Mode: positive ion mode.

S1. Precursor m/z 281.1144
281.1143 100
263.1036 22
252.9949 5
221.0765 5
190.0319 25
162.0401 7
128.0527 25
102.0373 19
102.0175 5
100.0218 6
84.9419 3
Ion formula probably C16H18NaO3+. This ion alone may not settle the call. It comes off at 230 s.

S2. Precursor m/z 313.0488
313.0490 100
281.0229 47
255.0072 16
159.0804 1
Neutral losses: CH4O to 281.0229. Tentative formulas, best first: C12H13N2O6S+ (score 0.59, explains 87%). Top candidate: [M+H]+ of C12H12N2O6S. Assuming C12H13N2O6S+: main product ions: 281.0229 C11H9N2O5S+, 255.0072 C9H7N2O5S+. It comes off at 238 s.

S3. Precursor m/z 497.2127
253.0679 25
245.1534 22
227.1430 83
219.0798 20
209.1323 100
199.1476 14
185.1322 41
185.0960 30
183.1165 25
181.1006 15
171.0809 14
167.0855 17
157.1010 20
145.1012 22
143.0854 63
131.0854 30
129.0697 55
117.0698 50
Low-mass fragments fit 157.1010 C12H13+, 145.1012 C11H13+, 143.0854 C11H11+, 131.0854 C10H11+, 129.0697 C10H9+, 117.0698 C9H9+. Tentative formulas, best first: C23H33N2O10+ (score 0.41, explains 95%). It comes off at 239 s.

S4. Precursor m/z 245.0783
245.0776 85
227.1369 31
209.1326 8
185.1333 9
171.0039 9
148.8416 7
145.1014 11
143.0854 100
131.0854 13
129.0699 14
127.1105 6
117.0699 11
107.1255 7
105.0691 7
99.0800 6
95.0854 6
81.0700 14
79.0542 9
Ion formula probably C12H14NaO4+. Estimated probability 0.81. It comes off at 236 s.
Assigned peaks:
79.0542 C6H7+ (C6H7NaO4 lost)
81.0700 C6H9+ (C6H5NaO4 lost)
95.0854 C7H11+ (C5H3NaO4 lost)
99.0800 C6H11O+ (C6H3NaO3 lost)
105.0691 C8H9+ (C4H5NaO4 lost)
117.0699 C9H9+ (C3H5NaO4 lost)
129.0699 C10H9+ (C2H5NaO4 lost)
131.0854 C10H11+ (C2H3NaO4 lost)
143.0854 C11H11+ (CH3NaO4 lost)
245.0776 C12H14NaO4+ precursor

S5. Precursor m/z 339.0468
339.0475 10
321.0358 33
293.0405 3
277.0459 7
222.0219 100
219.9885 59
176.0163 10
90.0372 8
Ion formula probably C14H15N2O4S2+. Estimated probability 0.61. It comes off at 223 s.
Assigned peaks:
90.0372 C3H8NS+
176.0163 C9H6NOS+ (C5H9NO3S lost)
219.9885 C10H6NOS2+ (C4H9NO3 lost)
222.0219 C10H8NO3S+ (C4H7NOS lost)
277.0459 C13H13N2OS2+ (CH2O3 lost)
321.0358 C14H13N2O3S2+ (H2O lost)
339.0475 C14H15N2O4S2+ precursor

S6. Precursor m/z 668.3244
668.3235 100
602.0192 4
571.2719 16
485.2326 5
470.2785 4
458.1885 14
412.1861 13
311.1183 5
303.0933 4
Ion formula probably C32H47N5NaO9+. A better scan would help confirm this. Estimated probability 0.52. It comes off at 239 s.
Assigned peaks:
303.0933 C10H15N4O7+
571.2719 C27H40N4NaO8+ (C5H7NO lost)
668.3235 C32H47N5NaO9+ precursor

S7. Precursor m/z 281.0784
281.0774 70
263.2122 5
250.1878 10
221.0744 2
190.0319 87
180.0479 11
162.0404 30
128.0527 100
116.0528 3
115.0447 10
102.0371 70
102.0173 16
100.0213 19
[M+H]+ of C13H16N2OS2; best candidate, uncertain: CN1CCSC1C1CSC(c2ccccc2O)=N1. Estimated probability 0.67. It comes off at 225 s.
Ranked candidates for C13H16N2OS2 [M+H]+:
0.67 CN1CCSC1C1CSC(c2ccccc2O)=N1
0.33 not listed
Assigned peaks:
100.0213 C4H6NS+ (C9H11NOS lost)
102.0371 C4H8NS+ (C9H9NOS lost)
128.0527 C6H10NS+ (C7H7NOS lost)
162.0404 C6H12NS2+ (C7H5NO lost)
180.0479 C9H10NOS+ (C4H7NS lost)
190.0319 C10H8NOS+ (C3H9NS lost)
281.0774 C13H17N2OS2+ precursor

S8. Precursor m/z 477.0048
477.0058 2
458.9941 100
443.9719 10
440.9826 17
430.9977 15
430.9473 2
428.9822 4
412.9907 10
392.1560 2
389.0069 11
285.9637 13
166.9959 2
Neutral losses: H2O to 458.9941, 2 H2O to 440.9826, CH2O2 to 430.9977. It comes off at 231 s.

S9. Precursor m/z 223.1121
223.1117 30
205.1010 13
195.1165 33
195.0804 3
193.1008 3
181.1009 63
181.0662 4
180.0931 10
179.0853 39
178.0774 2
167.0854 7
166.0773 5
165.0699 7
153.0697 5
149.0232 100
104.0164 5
Composition C16H15O+; not identified further. Estimated probability 1.00. It comes off at 234 s.
Assigned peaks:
153.0697 C12H9+ (C4H6O lost)
165.0699 C13H9+ (C3H6O lost)
167.0854 C13H11+ (C3H4O lost)
179.0853 C14H11+ (C2H4O lost)
181.1009 C14H13+ (C2H2O lost)
195.1165 C15H15+ (CO lost)
205.1010 C16H13+ (H2O lost)
223.1117 C16H15O+ precursor

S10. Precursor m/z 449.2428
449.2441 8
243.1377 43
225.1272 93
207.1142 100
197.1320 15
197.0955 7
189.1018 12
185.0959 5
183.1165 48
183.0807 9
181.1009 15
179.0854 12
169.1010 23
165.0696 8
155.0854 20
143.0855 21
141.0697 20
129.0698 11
Possibly a dimer of the ion at 225.1272. Low-mass fragments fit 169.1010 C13H13+, 155.0854 C12H11+, 143.0855 C11H11+, 141.0697 C11H9+, 129.0698 C10H9+. It comes off at 234 s.

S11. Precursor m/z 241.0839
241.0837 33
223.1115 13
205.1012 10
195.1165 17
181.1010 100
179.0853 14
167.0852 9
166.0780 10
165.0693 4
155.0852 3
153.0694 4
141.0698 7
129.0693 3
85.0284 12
Ion formula probably C13H14NaO3+. This ion alone may not settle the call. Some main peaks are unassigned, so the spectrum may be mixed. It comes off at 229 s.

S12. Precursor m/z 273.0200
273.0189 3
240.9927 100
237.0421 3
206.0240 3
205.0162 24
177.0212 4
Neutral losses: CH4O to 240.9927. Tentative formulas, best first: C11H11Cl2N2O2+ (score 0.22, explains 95%). It comes off at 221 s.

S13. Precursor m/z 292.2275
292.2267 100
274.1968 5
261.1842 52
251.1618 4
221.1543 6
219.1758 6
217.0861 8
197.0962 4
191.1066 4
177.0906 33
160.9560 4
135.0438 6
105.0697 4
Ion formula probably C18H30NO2+. Estimated probability 0.85. It comes off at 224 s.
Assigned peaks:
105.0697 C8H9+ (C10H21NO2 lost)
135.0438 C8H7O2+ (C10H23N lost)
177.0906 C11H13O2+ (C7H17N lost)
191.1066 C12H15O2+ (C6H15N lost)
221.1543 C14H21O2+ (C4H9N lost)
261.1842 C17H25O2+ (CH5N lost)
292.2267 C18H30NO2+ precursor

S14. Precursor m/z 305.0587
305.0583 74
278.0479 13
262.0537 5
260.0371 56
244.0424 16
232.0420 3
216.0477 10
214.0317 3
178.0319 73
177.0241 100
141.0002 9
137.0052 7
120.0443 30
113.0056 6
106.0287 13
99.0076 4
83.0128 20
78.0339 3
C14H13N2O4S+; most likely C14H12N2O4S as [M+H]+. No structure assigned. Estimated probability 0.83. It comes off at 227 s.
Assigned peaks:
83.0128 C4H3O2+
99.0076 C4H3O3+
106.0287 C6H4NO+ (C8H9NO3S lost)
113.0056 C5H5OS+ (C9H8N2O3 lost)
120.0443 C7H6NO+ (C7H7NO3S lost)
137.0052 C7H5OS+ (C7H8N2O3 lost)
141.0002 C6H5O2S+ (C8H8N2O2 lost)
177.0241 C9H7NOS+•
178.0319 C9H8NOS+ (C5H5NO3 lost)
216.0477 C12H10NOS+ (C2H3NO3 lost)
244.0424 C13H10NO2S+ (CH3NO2 lost)
260.0371 C13H10NO3S+ (CH3NO lost)
262.0537 C13H12NO3S+ (HNCO lost)
278.0479 C13H12NO4S+ (HCN lost)
305.0583 C14H13N2O4S+ precursor

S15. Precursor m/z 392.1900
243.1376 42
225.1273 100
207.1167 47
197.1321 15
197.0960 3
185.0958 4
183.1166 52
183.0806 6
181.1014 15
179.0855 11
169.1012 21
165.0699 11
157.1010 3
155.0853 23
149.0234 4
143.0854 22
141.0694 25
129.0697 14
Ion formula probably C21H30NO4S+. Estimated probability 0.67. It comes off at 228 s.
Assigned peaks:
129.0697 C10H9+
141.0694 C11H9+
143.0854 C11H11+
155.0853 C12H11+
165.0699 C13H9+
169.1012 C13H13+
179.0855 C14H11+
181.1014 C14H13+
183.0806 C13H11O+
183.1166 C14H15+
197.1321 C15H17+ (C6H13NO4S lost)
207.1167 C16H15+ (C5H15NO4S lost)
225.1273 C16H17O+ (C5H13NO3S lost)
243.1376 C16H19O2+ (C5H11NO2S lost)

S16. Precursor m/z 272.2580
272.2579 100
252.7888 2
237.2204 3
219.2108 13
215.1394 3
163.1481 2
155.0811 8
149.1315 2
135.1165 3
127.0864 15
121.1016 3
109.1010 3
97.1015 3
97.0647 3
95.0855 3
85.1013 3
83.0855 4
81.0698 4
Ion formula probably C16H34NO2+. Estimated probability 0.78. It comes off at 237 s.
Assigned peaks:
81.0698 C6H9+ (C10H25NO2 lost)
83.0855 C6H11+ (C10H23NO2 lost)
85.1013 C6H13+ (C10H21NO2 lost)
95.0855 C7H11+ (C9H23NO2 lost)
97.0647 C6H9O+ (C10H25NO lost)
97.1015 C7H13+ (C9H21NO2 lost)
109.1010 C8H13+ (C8H21NO2 lost)
121.1016 C9H13+ (C7H21NO2 lost)
135.1165 C10H15+ (C6H19NO2 lost)
149.1315 C11H17+ (C5H17NO2 lost)
219.2108 C16H27+ (2 H2O + NH3 lost)
237.2204 C16H29O+ (H2O + NH3 lost)
272.2579 C16H34NO2+ precursor

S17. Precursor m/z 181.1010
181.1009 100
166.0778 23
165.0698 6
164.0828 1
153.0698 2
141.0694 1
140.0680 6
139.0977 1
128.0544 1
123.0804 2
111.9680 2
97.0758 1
Ion formula probably C14H13+. Estimated probability 0.63. It comes off at 216 s.
Assigned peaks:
153.0698 C12H9+ (C2H4 lost)
165.0698 C13H9+ (CH4 lost)
166.0778 C13H10+•
181.1009 C14H13+ precursor

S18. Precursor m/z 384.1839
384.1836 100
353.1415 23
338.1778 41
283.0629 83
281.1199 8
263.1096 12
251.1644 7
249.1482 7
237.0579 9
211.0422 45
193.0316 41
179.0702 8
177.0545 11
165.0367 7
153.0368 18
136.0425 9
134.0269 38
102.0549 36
Ion formula probably C19H30NO5S+. Estimated probability 0.65. It comes off at 235 s.
Assigned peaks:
102.0549 C4H8NO2+
134.0269 C4H8NO2S+
136.0425 C4H10NO2S+
153.0368 C8H9OS+
165.0367 C9H9OS+
177.0545 C10H9O3+
179.0702 C10H11O3+
193.0316 C10H9O2S+ (C9H21NO3 lost)
211.0422 C10H11O3S+ (C9H19NO2 lost)
237.0579 C12H13O3S+ (C7H17NO2 lost)
249.1482 C15H21O3+ (C4H9NO2S lost)
251.1644 C15H23O3+ (C4H7NO2S lost)
263.1096 C15H19O2S+ (C4H11NO3 lost)
281.1199 C15H21O3S+ (C4H9NO2 lost)
283.0629 C13H15O5S+ (C6H15N lost)
338.1778 C18H28NO3S+ (CH2O2 lost)
353.1415 C18H25O5S+ (CH5N lost)
384.1836 C19H30NO5S+ precursor

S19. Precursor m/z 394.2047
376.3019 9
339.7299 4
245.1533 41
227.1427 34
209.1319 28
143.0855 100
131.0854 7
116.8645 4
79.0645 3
Ion formula probably C21H32NO4S+. Estimated probability 0.51. It comes off at 234 s.
Assigned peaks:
131.0854 C10H11+
143.0855 C11H11+
209.1319 C16H17+ (C5H15NO4S lost)
227.1427 C16H19O+ (C5H13NO3S lost)
245.1533 C16H21O2+ (C5H11NO2S lost)

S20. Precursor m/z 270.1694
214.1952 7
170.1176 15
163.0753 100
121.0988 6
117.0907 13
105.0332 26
C14H24NO4+; most likely C14H20O4 as [M+NH4]+. No structure assigned. Some main peaks are unassigned, so the spectrum may be mixed. It comes off at 225 s.

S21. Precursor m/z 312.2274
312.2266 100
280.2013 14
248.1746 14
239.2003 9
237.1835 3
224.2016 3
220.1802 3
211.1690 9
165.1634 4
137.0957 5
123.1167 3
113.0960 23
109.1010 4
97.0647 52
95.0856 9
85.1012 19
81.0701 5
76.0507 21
Ion formula probably C16H30N3O3+. This ion alone may not settle the call. Estimated probability 0.85. It comes off at 220 s.
Assigned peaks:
81.0701 C6H9+
85.1012 C6H13+
95.0856 C7H11+
97.0647 C6H9O+
109.1010 C8H13+
113.0960 C7H13O+ (C9H17N3O2 lost)
123.1167 C9H15+ (C7H15N3O3 lost)
137.0957 C9H13O+ (C7H17N3O2 lost)
165.1634 C12H21+ (C4H9N3O3 lost)
211.1690 C13H23O2+ (C3H7N3O lost)
220.1802 C13H22N3+ (C3H8O3 lost)
224.2016 C14H26NO+ (C2H4N2O2 lost)
239.2003 C15H27O2+ (CH3N3O lost)
248.1746 C14H22N3O+ (C2H8O2 lost)
280.2013 C15H26N3O2+ (CH4O lost)
312.2266 C16H30N3O3+ precursor

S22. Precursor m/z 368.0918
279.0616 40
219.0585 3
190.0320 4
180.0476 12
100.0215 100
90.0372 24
Tentative formulas, best first: C15H18N3O6S+ (score 0.30, explains 100%). It comes off at 223 s.

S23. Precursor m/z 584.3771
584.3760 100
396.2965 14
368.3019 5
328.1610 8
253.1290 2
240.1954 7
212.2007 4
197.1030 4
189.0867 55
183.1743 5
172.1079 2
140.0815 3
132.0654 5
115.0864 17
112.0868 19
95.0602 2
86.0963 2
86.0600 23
Low-mass fragments fit 140.0815 C6H10N3O+, 132.0654 C5H10NO3+, 115.0864 C5H11N2O+, 112.0868 C5H10N3+, 86.0600 C4H8NO+. It comes off at 238 s.

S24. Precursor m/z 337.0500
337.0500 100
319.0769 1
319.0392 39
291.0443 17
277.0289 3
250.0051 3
C16H15Cl2N2O2+; most likely C16H14Cl2N2O2 as [M+H]+. No structure assigned. Estimated probability 0.78. It comes off at 218 s.
Assigned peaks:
277.0289 C14H11Cl2N2+ (C2H4O2 lost)
291.0443 C15H13Cl2N2+ (CH2O2 lost)
319.0392 C16H13Cl2N2O+ (H2O lost)
337.0500 C16H15Cl2N2O2+ precursor

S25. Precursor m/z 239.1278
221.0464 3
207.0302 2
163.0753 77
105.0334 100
C13H19O4+; most likely C13H18O4 as [M+H]+. No structure assigned. Class: Benzene and substituted derivatives. Estimated probability 0.80. It comes off at 219 s.
Ranked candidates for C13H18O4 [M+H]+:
0.26 2-(2-hydroxypropoxy)propyl benzoate, CC(O)COC(C)COC(=O)c1ccccc1
0.08 2-(1-hydroxypropan-2-yloxy)propyl benzoate, CC(CO)OC(C)COC(=O)c1ccccc1
0.05 1-(2-hydroxypropoxy)propan-2-yl benzoate, CC(O)COCC(C)OC(=O)c1ccccc1
0.03 1-(1-hydroxypropan-2-yloxy)propan-2-yl benzoate, CC(CO)OCC(C)OC(=O)c1ccccc1
0.58 not listed
Assigned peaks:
105.0334 C7H5O+ (C6H14O3 lost)
163.0753 C10H11O2+ (C3H8O2 lost)

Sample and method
Species: Pseudomonas
Instrument: Q Exactive
Preparation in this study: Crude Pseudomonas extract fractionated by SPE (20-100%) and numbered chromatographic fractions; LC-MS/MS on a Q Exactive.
This injection: fraction: 11
Dataset: Fractions Pseudomonas
